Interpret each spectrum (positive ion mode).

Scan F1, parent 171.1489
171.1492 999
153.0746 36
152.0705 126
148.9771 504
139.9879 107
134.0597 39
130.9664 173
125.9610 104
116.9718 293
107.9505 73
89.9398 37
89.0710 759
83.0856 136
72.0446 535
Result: [M+H]+ of C9H18N2O; a weak lead is 3-Cyclohexyl-1,1-dimethylurea, CN(C)C(=O)NC1CCCCC1 or something close to it. Retention 7.6 min.
Ranked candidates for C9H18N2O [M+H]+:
29% 3-Cyclohexyl-1,1-dimethylurea, CN(C)C(=O)NC1CCCCC1
71% none of these
Peak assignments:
m/z 72.0446 C3H6NO+ (loss of C6H13N)
m/z 83.0856 C6H11+ (loss of C3H8N2O)
m/z 89.0710 C3H9N2O+ (loss of C6H10)
m/z 171.1492 precursor

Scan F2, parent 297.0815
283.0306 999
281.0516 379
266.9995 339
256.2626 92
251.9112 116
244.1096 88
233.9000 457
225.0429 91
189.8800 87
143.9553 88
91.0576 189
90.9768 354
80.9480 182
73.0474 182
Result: Reads as metal adduct ion. Retention 7.6 min.

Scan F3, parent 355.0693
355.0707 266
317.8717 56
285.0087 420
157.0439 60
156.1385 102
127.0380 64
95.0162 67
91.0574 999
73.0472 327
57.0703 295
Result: Reads as siloxane background ion. This scan alone may not settle the call. Retention 7.6 min.

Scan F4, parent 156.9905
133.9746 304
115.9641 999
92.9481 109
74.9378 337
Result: Reads as inorganic or metal-containing ion. Retention 7.6 min.

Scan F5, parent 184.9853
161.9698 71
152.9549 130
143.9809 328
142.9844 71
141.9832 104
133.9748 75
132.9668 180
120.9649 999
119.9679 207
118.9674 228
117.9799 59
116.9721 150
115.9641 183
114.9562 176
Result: Reads as inorganic or metal-containing ion. Retention 7.6 min.

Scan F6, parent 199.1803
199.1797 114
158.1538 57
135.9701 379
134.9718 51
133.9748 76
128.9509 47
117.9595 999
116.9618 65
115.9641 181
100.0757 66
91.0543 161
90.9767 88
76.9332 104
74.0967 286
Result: Likely formula C11H22N2O ([M+H]+, ion C11H23N2O+). Much of the strong signal is not assigned to this ion. Retention 7.7 min.

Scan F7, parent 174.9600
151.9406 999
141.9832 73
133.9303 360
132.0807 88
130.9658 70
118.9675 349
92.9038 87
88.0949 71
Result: Reads as inorganic or metal-containing ion. Retention 7.7 min.

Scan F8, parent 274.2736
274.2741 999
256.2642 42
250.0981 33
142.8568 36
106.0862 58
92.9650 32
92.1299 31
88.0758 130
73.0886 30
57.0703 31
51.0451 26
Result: [M+H]+ of C16H35NO2; a weak lead is Lauryldiethanolamine, CCCCCCCCCCCCN(CCO)CCO or something close to it. Retention 7.7 min.
Ranked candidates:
55% Lauryldiethanolamine, CCCCCCCCCCCCN(CCO)CCO as [M+H]+
22% Palmitic acid, CCCCCCCCCCCCCCCC(=O)O as [M+NH4]+
3% Methyl pentadecanoate, CCCCCCCCCCCCCCC(=O)OC as [M+NH4]+
20% none of these
Peak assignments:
m/z 57.0703 C4H9+
m/z 88.0758 C4H10NO+
m/z 106.0862 C4H12NO2+
m/z 256.2642 C16H34NO+ (loss of H2O)
m/z 274.2741 precursor

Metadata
Acquired on: Q Exactive
Preparation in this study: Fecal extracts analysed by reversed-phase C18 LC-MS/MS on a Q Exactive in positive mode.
Run type: medium control
Study: ONR Primary - Rat - fecal
Repository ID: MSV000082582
